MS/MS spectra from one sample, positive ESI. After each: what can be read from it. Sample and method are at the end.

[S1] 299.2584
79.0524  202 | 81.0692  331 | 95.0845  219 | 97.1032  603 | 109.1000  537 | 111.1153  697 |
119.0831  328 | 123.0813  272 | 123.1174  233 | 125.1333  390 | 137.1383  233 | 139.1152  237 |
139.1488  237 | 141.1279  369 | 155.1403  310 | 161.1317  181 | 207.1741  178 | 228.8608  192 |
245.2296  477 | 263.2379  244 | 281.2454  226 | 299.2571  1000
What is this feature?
The ion is C18H35O3+. Observed at 11.0 min.

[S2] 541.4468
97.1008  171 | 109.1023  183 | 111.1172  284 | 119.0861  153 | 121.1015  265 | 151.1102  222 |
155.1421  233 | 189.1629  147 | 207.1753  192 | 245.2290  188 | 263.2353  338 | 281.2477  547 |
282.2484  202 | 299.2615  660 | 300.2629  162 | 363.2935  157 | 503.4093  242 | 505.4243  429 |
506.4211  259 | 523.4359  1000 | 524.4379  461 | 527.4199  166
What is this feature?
The ion is C32H61O6+. Observed at 10.9 min.

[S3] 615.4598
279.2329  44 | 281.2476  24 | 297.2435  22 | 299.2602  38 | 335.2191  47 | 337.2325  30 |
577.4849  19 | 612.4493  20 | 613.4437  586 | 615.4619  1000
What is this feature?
Tentative composition C36H64NaO6+. Observed at 10.9 min.

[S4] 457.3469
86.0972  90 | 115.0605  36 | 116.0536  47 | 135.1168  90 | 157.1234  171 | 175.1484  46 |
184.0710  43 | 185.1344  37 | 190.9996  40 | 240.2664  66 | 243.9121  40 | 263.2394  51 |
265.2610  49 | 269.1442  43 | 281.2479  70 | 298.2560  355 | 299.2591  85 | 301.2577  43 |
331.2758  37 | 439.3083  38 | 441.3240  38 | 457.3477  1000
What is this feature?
Small ions: 135.1168 C10H15+, 86.0972 C5H12N+. Observed at 11.1 min.

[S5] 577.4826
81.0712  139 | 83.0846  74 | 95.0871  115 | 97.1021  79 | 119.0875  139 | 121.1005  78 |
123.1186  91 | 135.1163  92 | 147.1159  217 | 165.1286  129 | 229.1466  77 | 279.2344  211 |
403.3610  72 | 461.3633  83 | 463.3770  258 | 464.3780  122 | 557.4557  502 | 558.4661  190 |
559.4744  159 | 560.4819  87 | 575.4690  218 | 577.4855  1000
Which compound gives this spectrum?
The ion is C36H65O5+. This scan alone may not settle the call. Observed at 10.9 min.

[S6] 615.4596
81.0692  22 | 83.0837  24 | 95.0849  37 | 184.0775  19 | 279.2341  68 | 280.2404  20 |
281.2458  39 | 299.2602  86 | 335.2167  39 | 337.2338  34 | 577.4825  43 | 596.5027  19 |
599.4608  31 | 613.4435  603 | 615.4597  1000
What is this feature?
Tentative composition C36H64NaO6+. Observed at 10.9 min.

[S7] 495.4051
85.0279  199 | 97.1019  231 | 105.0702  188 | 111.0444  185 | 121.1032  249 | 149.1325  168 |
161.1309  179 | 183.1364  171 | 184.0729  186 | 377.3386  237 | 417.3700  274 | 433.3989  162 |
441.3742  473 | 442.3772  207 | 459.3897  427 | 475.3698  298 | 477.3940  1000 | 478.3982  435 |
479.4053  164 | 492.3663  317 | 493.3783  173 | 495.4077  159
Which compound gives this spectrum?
Tentative composition C30H55O5+. Observed at 10.9 min.

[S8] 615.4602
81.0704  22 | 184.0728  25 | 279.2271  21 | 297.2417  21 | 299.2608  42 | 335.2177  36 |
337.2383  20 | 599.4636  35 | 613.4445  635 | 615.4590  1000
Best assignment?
Tentative composition C36H64NaO6+. Observed at 11.0 min.

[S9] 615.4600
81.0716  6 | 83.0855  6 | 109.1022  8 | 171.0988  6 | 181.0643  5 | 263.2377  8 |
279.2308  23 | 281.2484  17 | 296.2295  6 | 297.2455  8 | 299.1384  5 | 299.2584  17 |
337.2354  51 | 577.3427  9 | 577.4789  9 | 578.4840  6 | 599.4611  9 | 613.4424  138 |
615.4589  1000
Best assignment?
Tentative composition C36H64NaO6+. This scan alone may not settle the call. Observed at 11.1 min.

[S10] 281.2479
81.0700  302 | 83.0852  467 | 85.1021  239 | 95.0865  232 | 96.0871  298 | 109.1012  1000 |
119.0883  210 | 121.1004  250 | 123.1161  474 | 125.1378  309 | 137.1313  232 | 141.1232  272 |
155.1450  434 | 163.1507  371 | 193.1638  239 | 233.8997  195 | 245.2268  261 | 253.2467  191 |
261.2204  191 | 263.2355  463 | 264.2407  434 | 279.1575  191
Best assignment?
The ion is C18H33O2+. Much of the strong signal is not assigned to this ion. Observed at 10.9 min.

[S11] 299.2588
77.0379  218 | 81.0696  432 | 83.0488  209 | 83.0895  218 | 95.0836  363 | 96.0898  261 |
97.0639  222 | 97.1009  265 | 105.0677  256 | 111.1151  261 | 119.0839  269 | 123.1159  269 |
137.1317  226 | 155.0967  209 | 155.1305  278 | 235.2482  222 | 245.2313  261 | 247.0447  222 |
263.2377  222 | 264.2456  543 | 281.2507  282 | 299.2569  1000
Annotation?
The ion is C18H35O3+. Observed at 11.0 min.

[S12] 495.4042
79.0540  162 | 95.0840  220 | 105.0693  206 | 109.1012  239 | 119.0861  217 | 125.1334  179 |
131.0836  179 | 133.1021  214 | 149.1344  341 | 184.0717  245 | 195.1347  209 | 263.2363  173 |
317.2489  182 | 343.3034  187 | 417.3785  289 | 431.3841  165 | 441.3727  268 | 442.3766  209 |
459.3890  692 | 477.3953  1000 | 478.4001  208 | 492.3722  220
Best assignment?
The ion is C30H55O5+. Observed at 10.9 min.

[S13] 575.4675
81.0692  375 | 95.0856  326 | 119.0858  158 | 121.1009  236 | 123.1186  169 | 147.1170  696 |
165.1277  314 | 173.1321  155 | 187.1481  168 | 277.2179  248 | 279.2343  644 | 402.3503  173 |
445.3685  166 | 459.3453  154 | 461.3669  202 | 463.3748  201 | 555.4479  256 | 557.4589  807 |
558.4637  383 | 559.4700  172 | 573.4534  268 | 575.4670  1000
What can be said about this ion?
Tentative composition C36H63O5+. Estimated probability 0.83. Observed at 11.1 min.
Peak formulas, by exact mass: 81.0692 C6H9+ | 95.0856 C7H11+ | 119.0858 C9H11+ | 121.1009 C9H13+ | 147.1170 C11H15+ | 165.1277 C11H17O+ | 173.1321 C13H17+ | 187.1481 C14H19+ | 402.3503 C27H46O2+• | 445.3685 C29H49O3+ (C7H14O2 lost) | 459.3453 C29H47O4+ (C7H16O lost) | 557.4589 C36H61O4+ (H2O lost) | 575.4670 C36H63O5+ precursor

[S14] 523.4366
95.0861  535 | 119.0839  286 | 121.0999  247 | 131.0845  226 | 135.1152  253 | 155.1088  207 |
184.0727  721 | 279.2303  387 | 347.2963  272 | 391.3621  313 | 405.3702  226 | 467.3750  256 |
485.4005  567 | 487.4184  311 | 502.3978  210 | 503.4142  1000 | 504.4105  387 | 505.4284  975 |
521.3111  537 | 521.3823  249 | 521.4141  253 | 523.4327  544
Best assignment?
Precursor loses C4H8 to 467.3750. Small ions: 95.0861 C7H11+. Observed at 10.9 min.

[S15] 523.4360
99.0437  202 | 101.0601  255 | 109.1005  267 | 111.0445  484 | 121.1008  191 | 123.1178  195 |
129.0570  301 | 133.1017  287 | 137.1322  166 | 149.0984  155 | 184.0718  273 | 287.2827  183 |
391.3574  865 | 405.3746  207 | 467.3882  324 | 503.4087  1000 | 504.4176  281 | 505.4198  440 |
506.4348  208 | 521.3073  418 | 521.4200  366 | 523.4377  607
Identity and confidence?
Tentative composition C32H59O5+. Observed at 11.0 min.

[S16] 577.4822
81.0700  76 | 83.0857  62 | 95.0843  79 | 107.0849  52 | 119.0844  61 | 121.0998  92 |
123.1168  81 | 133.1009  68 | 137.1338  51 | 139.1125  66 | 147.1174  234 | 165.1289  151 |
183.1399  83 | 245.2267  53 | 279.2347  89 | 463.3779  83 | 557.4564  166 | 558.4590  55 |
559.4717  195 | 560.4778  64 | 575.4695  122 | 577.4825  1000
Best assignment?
Tentative composition C36H65O5+. Observed at 10.9 min.

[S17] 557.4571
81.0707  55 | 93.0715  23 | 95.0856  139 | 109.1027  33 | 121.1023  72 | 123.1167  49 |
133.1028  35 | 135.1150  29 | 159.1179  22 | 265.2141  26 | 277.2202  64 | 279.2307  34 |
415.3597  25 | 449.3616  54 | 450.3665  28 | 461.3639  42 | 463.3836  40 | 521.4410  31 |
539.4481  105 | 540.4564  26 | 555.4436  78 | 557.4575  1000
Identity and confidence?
Tentative composition C36H61O4+. Observed at 10.9 min.

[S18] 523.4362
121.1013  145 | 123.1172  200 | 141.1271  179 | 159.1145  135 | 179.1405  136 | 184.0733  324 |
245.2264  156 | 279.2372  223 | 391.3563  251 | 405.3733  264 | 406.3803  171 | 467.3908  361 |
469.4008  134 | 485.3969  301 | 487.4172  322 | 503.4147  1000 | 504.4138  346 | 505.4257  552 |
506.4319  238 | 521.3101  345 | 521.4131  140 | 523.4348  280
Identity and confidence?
Precursor loses H2O to 505.4257. Small ions: 123.1172 C9H15+, 121.1013 C9H13+. Observed at 11.1 min.

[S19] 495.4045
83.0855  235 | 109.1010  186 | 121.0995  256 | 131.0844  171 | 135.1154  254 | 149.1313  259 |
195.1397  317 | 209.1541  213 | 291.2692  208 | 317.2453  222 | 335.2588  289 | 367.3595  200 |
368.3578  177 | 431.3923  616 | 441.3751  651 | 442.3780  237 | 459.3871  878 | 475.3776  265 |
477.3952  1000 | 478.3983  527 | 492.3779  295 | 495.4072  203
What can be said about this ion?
Tentative composition C30H55O5+. Observed at 10.9 min.

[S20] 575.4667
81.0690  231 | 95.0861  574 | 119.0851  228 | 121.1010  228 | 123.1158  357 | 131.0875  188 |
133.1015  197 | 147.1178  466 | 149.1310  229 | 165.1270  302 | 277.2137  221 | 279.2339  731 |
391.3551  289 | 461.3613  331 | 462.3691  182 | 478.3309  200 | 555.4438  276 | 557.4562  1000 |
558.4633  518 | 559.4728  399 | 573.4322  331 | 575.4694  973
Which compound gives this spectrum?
Tentative composition C36H63O5+. Observed at 11.1 min.

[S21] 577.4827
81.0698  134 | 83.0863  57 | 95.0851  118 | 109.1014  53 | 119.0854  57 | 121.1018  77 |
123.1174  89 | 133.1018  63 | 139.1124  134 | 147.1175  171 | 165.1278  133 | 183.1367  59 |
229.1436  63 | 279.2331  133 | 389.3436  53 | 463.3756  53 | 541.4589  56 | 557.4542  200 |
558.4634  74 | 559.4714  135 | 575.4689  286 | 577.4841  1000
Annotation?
Tentative composition C36H65O5+. Estimated probability 0.51. Observed at 11.0 min.
Peak formulas, by exact mass: 81.0698 C6H9+ | 83.0863 C6H11+ | 95.0851 C7H11+ | 109.1014 C8H13+ | 119.0854 C9H11+ | 121.1018 C9H13+ | 123.1174 C9H15+ | 133.1018 C10H13+ | 139.1124 C9H15O+ | 147.1175 C11H15+ | 165.1278 C11H17O+ | 229.1436 C12H21O4+ | 279.2331 C18H31O2+ | 389.3436 C26H45O2+ (C10H20O3 lost) | 558.4634 C36H62O4+• | 559.4714 C36H63O4+ (H2O lost) | 577.4841 C36H65O5+ precursor

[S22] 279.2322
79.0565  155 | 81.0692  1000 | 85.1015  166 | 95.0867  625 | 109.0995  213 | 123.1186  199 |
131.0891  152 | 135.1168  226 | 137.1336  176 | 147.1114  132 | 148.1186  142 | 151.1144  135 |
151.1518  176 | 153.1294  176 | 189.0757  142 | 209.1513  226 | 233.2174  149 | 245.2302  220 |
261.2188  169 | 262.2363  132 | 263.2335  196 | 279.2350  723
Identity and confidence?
Small ions: 135.1168 C10H15+, 85.1015 C6H13+, 81.0692 C6H9+. Observed at 11.1 min.

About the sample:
Sample origin: Homo sapiens
MS platform: maXis 4G
Study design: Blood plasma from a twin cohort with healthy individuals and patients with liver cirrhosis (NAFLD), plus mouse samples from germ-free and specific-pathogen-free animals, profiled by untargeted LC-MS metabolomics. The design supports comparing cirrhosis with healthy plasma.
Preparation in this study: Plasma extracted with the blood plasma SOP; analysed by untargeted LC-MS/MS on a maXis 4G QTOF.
Clinical group: healthy
Material: blood plasma
Data set: Nobel twin study blood plasma
